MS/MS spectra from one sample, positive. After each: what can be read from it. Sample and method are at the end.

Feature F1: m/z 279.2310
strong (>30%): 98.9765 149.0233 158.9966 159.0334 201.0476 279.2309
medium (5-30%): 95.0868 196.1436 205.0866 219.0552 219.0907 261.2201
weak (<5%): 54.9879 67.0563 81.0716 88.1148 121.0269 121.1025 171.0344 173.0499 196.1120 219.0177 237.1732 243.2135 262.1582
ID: Tentative composition C18H31O2+. May be an in-source fragment. Much of the strong signal is not assigned to this ion. Eluted at 152 s.

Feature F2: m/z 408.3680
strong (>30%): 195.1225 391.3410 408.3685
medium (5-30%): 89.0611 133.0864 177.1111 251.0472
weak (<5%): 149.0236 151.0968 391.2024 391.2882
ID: Peaks explained: 391.3410 C22H47O5+, 195.1225 C8H19O5+, 151.0968 C6H15O4+. Tentatively 2-[2-[2-(2-tetradecoxyethoxy)ethoxy]ethoxy]ethanol, CCCCCCCCCCCCCCOCCOCCOCCOCCO or a related isomer (C22H46O5, [M+NH4]+). Eluted at 152 s.
Candidates for C22H46O5 [M+NH4]+, with the chance of each: 2-[2-[2-(2-tetradecoxyethoxy)ethoxy]ethoxy]ethanol, CCCCCCCCCCCCCCOCCOCCOCCOCCO (0.51) | something else (0.49)

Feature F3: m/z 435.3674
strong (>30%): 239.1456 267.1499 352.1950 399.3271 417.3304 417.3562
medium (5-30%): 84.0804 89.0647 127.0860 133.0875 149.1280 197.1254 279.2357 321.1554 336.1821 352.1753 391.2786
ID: Tentative composition C24H51O6+. A better scan would help confirm this. Eluted at 152 s.

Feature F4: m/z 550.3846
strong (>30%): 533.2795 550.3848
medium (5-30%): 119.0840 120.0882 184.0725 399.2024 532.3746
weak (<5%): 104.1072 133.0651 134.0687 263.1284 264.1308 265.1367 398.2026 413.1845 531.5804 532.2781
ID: Ion formula C28H57NO7P+; adduct and structure open. Eluted at 152 s.

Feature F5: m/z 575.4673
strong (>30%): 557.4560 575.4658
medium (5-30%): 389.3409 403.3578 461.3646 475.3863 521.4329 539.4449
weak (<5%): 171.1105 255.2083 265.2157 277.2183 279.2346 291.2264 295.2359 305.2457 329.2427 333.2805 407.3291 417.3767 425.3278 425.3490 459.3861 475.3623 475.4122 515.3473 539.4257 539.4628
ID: Tentative composition C36H63O5+. A better scan would help confirm this. Eluted at 153 s.

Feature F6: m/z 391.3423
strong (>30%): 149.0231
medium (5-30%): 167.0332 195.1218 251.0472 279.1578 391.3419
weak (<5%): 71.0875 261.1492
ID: Ion formula C22H47O5+; adduct and structure open. A better scan would help confirm this. Eluted at 154 s.

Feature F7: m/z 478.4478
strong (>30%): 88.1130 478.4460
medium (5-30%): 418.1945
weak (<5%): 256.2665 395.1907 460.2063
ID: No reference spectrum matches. Formula: undetermined. Fragments with one fitting formula: 88.1130 C5H14N+. Eluted at 154 s.

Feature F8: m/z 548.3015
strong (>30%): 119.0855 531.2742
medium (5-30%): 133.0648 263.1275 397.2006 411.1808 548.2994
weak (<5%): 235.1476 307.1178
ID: C33H42NO6+; most likely C33H38O6 as [M+NH4]+. No structure assigned. Eluted at 154 s.

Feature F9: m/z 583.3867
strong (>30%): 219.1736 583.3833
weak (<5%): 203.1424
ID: Tentative composition C33H51N4O5+. Eluted at 155 s.
Candidates for C33H47N3O5 [M+NH4]+, with the chance of each: CC(C)(C)c1cc(Cn2c(=O)[nH]c(=O)n(Cc3cc(C(C)(C)C)c(O)c(C(C)(C)C)c3)c2=O)cc(C(C)(C)C)c1O (0.46) | something else (0.54)

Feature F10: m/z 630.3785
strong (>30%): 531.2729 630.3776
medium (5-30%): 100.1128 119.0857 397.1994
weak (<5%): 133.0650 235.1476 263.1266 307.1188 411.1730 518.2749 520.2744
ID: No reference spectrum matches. Formula: undetermined. Fragments with one fitting formula: 119.0857 C9H11+, 100.1128 C6H14N+. Eluted at 155 s.

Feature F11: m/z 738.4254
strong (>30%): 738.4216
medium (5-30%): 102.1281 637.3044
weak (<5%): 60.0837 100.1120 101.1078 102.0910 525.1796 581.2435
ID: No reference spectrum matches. Formula: undetermined. Fragments with one fitting formula: 102.1281 C6H16N+, 101.1078 C5H13N2+. Eluted at 156 s.

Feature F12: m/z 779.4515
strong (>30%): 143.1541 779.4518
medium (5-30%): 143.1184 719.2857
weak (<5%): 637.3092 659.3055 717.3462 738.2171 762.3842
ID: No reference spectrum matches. Formula: undetermined. Fragments with one fitting formula: 143.1541 C8H19N2+, 143.1184 C7H15N2O+. Eluted at 156 s.

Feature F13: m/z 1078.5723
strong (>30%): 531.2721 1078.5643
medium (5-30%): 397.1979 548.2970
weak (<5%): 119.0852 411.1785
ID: Tentative composition C66H80NO12+. Another ion of the same compound would help confirm this. Much of the strong signal is not assigned to this ion. Eluted at 156 s.

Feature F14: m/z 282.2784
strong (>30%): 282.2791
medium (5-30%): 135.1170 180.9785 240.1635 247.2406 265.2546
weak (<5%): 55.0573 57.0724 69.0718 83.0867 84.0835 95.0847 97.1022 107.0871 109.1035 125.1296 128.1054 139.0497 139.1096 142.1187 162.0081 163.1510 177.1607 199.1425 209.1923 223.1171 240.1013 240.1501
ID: Tentative composition C18H36NO+. Eluted at 159 s.

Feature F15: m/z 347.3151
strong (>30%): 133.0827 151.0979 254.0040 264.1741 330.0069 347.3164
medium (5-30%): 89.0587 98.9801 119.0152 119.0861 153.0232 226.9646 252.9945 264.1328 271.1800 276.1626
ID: Ion formula C20H43O4+; adduct and structure open. A better scan would help confirm this. Eluted at 159 s.

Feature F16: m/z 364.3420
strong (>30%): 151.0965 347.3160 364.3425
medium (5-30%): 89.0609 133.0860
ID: Tentatively 2-[2-(2-tetradecoxyethoxy)ethoxy]ethanol, CCCCCCCCCCCCCCOCCOCCOCCO or a related isomer (C20H42O4, [M+NH4]+). Class: Organooxygen compounds. Eluted at 159 s.
Candidates for C20H42O4 [M+NH4]+, with the chance of each: 2-[2-(2-tetradecoxyethoxy)ethoxy]ethanol, CCCCCCCCCCCCCCOCCOCCOCCO (0.59) | something else (0.41)

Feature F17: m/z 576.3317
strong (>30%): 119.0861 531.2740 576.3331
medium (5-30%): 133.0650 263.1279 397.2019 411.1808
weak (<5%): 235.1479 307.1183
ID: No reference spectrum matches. Formula candidates: C35H46NO6+ (score 0.46, explains 100%). Mass differences fit C2H7N to 531.2740. Fragments with one fitting formula: 119.0861 C9H11+. Eluted at 165 s.

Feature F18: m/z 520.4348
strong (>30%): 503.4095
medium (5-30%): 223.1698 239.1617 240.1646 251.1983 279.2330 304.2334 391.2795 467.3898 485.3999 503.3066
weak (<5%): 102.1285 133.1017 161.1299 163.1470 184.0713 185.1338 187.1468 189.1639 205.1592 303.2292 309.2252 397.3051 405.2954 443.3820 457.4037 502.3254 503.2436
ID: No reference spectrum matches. Formula candidates: C32H58NO4+ (score 0.74, explains 51%). The first would be C32H54O4 as [M+NH4]+. Assuming C32H58NO4+: assigned ions: 503.4095 C32H55O4+, 485.3999 C32H53O3+, 467.3898 C32H51O2+, 279.2330 C18H31O2+, 223.1698 C14H23O2+. Mass differences fit NH3 to 503.4095. Eluted at 168 s.

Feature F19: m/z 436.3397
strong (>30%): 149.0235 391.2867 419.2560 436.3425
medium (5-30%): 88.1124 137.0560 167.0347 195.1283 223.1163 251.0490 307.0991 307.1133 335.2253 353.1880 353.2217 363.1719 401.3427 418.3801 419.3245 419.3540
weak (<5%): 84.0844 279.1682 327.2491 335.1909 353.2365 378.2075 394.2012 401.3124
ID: C26H46NO4+; most likely C26H42O4 as [M+NH4]+. No structure assigned. A better scan would help confirm this. Eluted at 170 s.

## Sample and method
Species: Homo sapiens
Study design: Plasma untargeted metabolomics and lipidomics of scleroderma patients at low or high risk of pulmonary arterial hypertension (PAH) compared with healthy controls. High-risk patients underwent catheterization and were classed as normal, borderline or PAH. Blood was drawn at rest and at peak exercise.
Treatment: rest
Method: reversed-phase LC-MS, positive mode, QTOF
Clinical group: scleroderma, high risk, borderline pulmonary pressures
Material: plasma
Dataset: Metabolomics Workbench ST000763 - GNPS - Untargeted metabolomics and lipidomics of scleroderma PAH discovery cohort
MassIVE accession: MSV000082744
